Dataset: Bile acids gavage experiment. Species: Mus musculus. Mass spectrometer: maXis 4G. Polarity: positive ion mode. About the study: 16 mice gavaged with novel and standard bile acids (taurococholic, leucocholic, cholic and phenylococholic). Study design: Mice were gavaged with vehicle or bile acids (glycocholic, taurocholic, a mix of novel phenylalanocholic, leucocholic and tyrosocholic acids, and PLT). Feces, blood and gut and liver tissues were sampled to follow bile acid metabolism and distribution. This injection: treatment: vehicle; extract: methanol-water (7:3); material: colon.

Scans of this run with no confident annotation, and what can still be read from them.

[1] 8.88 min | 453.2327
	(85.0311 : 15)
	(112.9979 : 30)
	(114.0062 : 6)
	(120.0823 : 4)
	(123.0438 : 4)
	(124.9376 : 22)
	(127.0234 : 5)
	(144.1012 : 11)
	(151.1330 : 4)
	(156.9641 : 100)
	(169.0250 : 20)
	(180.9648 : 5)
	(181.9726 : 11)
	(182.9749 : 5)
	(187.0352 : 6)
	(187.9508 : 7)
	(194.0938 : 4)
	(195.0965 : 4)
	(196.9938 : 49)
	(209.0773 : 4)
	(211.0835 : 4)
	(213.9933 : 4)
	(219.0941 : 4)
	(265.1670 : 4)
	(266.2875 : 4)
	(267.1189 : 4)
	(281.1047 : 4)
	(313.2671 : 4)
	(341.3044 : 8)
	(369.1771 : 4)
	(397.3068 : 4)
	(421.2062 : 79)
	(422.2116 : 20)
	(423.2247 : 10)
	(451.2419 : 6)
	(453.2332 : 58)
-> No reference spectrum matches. Formula: undetermined. Precursor loses CH2O to 423.2247, CH4O to 421.2062.

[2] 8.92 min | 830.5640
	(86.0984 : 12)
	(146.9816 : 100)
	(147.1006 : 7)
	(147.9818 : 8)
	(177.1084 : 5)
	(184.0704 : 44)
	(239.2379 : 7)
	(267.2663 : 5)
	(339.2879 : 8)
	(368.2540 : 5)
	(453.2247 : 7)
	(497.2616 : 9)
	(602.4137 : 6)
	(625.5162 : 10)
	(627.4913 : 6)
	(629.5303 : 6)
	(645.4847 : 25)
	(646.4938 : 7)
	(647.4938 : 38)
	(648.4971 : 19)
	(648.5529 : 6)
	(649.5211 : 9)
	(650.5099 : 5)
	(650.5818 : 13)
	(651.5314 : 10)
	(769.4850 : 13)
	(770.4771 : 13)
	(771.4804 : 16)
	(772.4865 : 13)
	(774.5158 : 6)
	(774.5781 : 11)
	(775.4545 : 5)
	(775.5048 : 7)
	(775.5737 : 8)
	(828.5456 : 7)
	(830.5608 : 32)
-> Tentative composition C46H82NNaO8P+. Likely class: Glycerophospholipids. Estimated probability 0.66.
Assigned peaks: m/z 146.9816 C2H5NaO4P+; m/z 147.1006 C7H15O3+; m/z 239.2379 C16H31O+; m/z 497.2616 C24H43NaO7P+; m/z 602.4137 C30H62NNaO7P+; m/z 627.4913 C40H68O3P+; m/z 629.5303 C44H69O2+; m/z 649.5211 C43H69O4+ loss of C3H13NNaO4P; m/z 772.4865 C42H72NNaO8P+ loss of C4H10; m/z 830.5608 precursor

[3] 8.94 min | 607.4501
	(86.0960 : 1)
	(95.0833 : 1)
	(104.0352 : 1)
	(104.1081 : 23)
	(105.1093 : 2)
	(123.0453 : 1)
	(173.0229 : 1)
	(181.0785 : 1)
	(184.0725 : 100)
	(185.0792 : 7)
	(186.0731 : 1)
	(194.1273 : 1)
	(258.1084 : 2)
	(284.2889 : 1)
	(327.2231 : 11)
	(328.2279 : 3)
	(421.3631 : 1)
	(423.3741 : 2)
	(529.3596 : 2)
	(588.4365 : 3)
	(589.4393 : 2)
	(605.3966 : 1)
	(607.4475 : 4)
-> Likely the lipid PC O-24:1 (C32H64NO7P, [M+H]+). The selected precursor is its M+1 isotope peak. Estimated probability 0.76.

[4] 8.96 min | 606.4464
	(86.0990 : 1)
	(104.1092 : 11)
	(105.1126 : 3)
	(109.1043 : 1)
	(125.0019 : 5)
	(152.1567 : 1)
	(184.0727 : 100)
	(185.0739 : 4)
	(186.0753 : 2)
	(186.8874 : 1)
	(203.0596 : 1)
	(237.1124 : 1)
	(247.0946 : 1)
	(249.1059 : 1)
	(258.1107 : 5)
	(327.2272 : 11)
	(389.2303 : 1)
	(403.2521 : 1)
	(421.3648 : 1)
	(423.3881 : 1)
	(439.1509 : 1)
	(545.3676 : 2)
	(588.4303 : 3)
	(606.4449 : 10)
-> C32H65NO7P+; most likely C32H64NO7P as [M+H]+. No structure assigned. Likely class: Glycerophospholipids. A better scan would help confirm this. Estimated probability 0.72.
Assigned peaks: m/z 258.1107 C8H21NO6P+; m/z 606.4449 precursor

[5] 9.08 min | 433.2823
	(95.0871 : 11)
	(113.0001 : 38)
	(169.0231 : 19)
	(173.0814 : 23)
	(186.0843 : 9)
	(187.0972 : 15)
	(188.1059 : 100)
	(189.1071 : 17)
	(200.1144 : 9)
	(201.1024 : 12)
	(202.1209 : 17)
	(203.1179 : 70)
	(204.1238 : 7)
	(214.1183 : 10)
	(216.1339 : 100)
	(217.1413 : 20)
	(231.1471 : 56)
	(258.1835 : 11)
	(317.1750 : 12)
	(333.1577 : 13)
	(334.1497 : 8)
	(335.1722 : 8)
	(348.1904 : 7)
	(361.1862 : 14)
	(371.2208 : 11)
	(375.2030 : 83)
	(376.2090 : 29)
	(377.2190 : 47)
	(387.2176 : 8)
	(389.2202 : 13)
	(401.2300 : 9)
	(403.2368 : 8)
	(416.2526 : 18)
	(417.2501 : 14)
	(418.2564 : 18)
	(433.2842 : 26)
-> Composition C28H37N2O2+; not identified further. A better scan would help confirm this.

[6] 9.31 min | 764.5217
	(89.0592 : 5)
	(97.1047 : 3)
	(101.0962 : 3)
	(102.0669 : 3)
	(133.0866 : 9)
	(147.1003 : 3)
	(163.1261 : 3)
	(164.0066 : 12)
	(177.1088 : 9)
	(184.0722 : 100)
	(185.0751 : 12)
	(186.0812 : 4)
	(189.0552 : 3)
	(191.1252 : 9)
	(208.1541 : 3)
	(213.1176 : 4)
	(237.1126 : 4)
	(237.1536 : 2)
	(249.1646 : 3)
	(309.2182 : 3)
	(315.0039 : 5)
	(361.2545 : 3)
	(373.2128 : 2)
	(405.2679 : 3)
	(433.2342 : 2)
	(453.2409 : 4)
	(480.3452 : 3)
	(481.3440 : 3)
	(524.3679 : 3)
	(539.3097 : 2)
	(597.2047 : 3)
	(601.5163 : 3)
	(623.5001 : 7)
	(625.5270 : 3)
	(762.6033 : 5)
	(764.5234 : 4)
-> Tentative composition C43H75NO8P+. Likely class: Glycerophospholipids. Estimated probability 0.89.
Assigned peaks: m/z 237.1126 C13H17O4+; m/z 764.5234 precursor

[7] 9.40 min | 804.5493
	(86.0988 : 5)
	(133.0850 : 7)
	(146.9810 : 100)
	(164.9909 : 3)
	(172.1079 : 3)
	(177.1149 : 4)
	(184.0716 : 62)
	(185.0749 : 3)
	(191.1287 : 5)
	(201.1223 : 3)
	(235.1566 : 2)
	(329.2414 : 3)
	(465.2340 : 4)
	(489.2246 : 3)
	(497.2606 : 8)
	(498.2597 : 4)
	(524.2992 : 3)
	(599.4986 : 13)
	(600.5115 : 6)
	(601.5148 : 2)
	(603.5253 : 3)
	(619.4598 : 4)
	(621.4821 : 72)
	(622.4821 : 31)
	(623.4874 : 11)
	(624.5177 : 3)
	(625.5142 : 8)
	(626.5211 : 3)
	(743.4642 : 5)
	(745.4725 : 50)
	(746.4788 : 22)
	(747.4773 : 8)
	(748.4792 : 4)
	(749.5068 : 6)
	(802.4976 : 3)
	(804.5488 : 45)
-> C44H80NNaO8P+; most likely C44H80NO8P as [M+Na]+. No structure assigned. Likely class: Glycerophospholipids. Estimated probability 0.81.
Assigned peaks: m/z 146.9810 C2H5NaO4P+; m/z 497.2606 C24H43NaO7P+; m/z 599.4986 C37H68NaO4+

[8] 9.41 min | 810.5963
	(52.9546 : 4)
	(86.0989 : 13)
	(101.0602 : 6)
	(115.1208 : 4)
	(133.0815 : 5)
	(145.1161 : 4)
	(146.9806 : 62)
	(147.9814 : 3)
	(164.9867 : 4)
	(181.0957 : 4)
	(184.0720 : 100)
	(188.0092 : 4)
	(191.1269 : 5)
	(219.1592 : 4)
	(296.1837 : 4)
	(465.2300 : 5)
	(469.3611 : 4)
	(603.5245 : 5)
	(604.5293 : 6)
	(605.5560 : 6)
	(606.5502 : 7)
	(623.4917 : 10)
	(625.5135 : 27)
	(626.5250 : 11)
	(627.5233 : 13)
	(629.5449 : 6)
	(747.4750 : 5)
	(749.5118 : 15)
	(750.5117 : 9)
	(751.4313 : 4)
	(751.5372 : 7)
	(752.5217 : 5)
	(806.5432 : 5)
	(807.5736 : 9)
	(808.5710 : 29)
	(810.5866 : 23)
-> Likely the lipid PC 38:4 (C46H84NO8P, [M+H]+). Estimated probability 0.74.
Assigned peaks: m/z 101.0602 C5H9O2+; m/z 191.1269 C9H19O4+; m/z 604.5293 C38H70NO4+; m/z 625.5135 C34H74O7P+ loss of C12H11NO; m/z 626.5250 C37H73NO4P+ loss of C9H12O4; m/z 752.5217 C42H75NO8P+ loss of C4H10

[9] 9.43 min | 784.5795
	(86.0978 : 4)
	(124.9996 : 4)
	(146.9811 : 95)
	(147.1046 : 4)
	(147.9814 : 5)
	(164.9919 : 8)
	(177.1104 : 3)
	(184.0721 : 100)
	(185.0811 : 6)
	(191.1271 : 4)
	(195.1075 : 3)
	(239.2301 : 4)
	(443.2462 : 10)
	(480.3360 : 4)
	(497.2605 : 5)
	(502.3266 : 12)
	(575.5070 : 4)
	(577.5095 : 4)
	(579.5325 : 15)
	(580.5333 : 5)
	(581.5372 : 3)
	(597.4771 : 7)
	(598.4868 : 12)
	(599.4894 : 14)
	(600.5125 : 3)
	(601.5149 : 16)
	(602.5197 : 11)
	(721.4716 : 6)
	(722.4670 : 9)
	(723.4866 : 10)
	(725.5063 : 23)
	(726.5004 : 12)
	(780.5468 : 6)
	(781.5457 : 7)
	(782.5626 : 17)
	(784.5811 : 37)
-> [M+H]+ of PC 36:3, C44H82NO8P.

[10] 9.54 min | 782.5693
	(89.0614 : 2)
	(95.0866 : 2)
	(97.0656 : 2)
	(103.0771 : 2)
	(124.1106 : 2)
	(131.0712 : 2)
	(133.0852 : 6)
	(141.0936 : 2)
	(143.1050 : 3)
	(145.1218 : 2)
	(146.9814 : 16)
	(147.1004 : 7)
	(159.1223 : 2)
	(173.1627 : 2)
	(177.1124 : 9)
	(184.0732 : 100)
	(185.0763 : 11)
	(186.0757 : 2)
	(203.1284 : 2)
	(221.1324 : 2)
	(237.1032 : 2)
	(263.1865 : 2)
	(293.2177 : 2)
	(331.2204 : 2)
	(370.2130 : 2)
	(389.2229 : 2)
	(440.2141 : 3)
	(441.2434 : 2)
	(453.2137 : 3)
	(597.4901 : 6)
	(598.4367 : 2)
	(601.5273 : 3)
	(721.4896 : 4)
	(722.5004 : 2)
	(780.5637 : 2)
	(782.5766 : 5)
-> Tentative composition C44H81NO8P+. Likely class: Glycerophospholipids. Estimated probability 0.59.

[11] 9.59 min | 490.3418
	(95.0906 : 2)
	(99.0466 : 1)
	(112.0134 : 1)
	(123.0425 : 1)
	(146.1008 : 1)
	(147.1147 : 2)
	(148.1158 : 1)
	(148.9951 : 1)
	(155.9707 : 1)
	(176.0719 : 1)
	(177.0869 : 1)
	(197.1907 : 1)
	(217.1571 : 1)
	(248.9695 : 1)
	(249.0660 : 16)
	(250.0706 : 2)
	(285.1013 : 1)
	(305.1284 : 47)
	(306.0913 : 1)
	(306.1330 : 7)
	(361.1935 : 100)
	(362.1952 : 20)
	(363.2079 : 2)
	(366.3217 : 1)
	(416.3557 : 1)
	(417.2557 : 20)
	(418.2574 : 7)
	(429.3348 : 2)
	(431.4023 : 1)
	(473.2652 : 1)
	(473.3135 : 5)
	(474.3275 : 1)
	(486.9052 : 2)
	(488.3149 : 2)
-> Tentative composition C29H49NO3P+. Likely class: Benzene and substituted derivatives. A better scan would help confirm this. Estimated probability 0.76.
Candidates for C29H45O3P [M+NH4]+, with the chance of each: bis(2,4-ditert-butylphenyl) methyl phosphite, COP(Oc1ccc(C(C)(C)C)cc1C(C)(C)C)Oc1ccc(C(C)(C)C)cc1C(C)(C)C (29%); CC(C)(C)c1ccc(OP(C)(=O)Oc2ccc(C(C)(C)C)cc2C(C)(C)C)c(C(C)(C)C)c1 (8%); something else (63%)
Assigned peaks: m/z 249.0660 C13H14O3P+; m/z 305.1284 C17H22O3P+ loss of C12H27N; m/z 361.1935 C21H30O3P+ loss of C8H19N; m/z 417.2557 C25H38O3P+ loss of C4H11N

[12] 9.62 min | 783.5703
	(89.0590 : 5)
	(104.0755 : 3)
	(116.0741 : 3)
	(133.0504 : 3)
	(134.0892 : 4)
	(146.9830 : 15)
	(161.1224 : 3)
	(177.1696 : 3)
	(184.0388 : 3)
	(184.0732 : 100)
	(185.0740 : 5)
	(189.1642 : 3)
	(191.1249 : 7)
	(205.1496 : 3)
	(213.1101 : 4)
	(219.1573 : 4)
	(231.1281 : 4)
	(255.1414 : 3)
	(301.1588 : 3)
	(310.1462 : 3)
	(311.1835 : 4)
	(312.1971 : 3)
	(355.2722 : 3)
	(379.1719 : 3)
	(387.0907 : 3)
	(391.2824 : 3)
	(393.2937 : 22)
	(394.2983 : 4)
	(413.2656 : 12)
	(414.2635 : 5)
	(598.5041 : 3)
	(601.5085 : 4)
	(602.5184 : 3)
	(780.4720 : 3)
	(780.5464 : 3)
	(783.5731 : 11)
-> Tentatively the lipid PC 36:4 (C44H80NO8P, [M+H]+). The selected precursor is its M+1 isotope peak. Estimated probability 0.50.

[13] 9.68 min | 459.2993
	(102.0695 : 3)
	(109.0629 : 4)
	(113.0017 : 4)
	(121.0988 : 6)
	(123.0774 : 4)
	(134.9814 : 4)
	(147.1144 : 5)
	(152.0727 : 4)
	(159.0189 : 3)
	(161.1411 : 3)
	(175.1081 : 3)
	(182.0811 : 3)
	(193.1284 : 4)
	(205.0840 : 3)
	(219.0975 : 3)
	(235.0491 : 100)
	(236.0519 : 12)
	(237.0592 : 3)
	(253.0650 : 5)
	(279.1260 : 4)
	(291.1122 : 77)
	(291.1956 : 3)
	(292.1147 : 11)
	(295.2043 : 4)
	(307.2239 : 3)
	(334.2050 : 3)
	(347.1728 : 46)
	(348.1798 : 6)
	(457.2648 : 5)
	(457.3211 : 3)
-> Tentative composition C28H44O3P+. This ion alone may not settle the call. Much of the strong signal is not assigned to this ion.

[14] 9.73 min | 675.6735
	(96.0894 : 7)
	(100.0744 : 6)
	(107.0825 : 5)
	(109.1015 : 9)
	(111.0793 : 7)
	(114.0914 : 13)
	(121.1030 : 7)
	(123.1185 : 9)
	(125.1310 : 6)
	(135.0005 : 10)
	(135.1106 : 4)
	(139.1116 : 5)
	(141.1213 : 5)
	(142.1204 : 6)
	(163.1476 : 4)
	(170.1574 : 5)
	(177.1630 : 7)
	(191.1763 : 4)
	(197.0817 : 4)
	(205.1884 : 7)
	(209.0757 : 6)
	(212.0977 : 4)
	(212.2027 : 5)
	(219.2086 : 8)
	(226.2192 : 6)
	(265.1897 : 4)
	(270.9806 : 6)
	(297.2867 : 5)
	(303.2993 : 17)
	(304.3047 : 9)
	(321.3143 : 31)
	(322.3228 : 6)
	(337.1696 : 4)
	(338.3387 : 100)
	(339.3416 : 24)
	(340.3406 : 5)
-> Composition C44H87N2O2+; not identified further. A better scan would help confirm this.

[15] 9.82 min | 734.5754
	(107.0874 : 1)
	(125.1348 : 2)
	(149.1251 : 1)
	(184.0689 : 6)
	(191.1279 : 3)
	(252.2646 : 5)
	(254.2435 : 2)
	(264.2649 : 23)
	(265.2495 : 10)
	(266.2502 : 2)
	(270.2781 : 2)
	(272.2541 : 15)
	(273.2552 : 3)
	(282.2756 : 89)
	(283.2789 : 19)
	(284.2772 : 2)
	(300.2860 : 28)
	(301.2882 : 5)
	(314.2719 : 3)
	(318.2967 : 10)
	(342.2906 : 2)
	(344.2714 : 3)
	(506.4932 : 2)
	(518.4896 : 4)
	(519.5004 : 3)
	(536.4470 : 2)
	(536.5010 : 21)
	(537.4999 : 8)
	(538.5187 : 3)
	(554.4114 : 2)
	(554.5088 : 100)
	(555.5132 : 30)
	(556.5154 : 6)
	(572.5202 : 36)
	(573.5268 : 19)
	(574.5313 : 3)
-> Composition C40H80NO10+; not identified further. A better scan would help confirm this.

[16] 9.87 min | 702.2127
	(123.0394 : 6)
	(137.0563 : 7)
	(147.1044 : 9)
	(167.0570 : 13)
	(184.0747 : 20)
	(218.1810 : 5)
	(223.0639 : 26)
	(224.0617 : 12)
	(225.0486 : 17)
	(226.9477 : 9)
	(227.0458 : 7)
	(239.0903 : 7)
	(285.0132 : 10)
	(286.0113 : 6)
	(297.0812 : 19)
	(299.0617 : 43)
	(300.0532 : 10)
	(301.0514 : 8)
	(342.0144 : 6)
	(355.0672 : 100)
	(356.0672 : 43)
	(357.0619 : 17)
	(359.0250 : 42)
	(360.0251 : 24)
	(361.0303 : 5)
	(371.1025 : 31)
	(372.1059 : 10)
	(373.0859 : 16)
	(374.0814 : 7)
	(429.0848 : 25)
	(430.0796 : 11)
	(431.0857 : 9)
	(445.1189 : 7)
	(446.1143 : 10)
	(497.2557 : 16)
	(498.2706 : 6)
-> Reads as siloxane background ion. Estimated probability 0.95.
